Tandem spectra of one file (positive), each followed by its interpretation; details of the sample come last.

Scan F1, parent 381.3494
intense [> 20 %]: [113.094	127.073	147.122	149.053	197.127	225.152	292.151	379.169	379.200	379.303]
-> Tentative composition C28H45+. A better scan would help confirm this. Much of the strong signal is not assigned to this ion. tR 8.3 min.

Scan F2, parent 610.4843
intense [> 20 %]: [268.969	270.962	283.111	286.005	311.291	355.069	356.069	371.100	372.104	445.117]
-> Tentative composition C32H68NO9+. A better scan would help confirm this. Much of the strong signal is not assigned to this ion. tR 8.3 min.

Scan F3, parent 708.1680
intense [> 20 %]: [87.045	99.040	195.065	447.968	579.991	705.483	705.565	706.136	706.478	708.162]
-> Fragments with one fitting formula: 87.045 C4H7O2+. tR 8.8 min.

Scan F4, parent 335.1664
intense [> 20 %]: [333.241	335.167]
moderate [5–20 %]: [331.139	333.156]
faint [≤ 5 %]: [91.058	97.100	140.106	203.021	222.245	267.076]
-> Fragments with one fitting formula: 97.100 C7H13+. tR 7.4 min.

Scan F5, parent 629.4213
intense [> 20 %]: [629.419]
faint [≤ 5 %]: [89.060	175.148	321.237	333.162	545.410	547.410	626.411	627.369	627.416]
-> Fragments with one fitting formula: 89.060 C4H9O2+. tR 7.2 min.

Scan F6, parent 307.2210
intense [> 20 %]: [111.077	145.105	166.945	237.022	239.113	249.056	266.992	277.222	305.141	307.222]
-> Tentative composition C17H32NaO3+. Another ion of the same compound would help confirm this. Much of the strong signal is not assigned to this ion. tR 6.3 min.

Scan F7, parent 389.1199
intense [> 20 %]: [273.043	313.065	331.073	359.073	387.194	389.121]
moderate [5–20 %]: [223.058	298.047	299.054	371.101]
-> Tentative composition C20H21O8+. A better scan would help confirm this. tR 9.3 min.

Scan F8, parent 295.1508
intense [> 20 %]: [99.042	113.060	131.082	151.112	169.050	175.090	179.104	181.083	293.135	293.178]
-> Fragments with one fitting formula: 113.060 C6H9O2+. tR 9.8 min.

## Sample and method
Sample origin: Homo sapiens
Mass spectrometer: maXis
Preparation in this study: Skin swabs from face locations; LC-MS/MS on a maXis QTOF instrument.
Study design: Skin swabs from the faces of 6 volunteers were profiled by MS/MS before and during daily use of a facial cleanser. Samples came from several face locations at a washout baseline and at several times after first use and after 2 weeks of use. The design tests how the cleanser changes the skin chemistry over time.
Material: facial skin swab
Treatment: no cleanser (washout, water only)
Time: end of washout, week 4
Data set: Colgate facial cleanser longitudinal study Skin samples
Tags: Facial cleanser, skin, temporal
Accession: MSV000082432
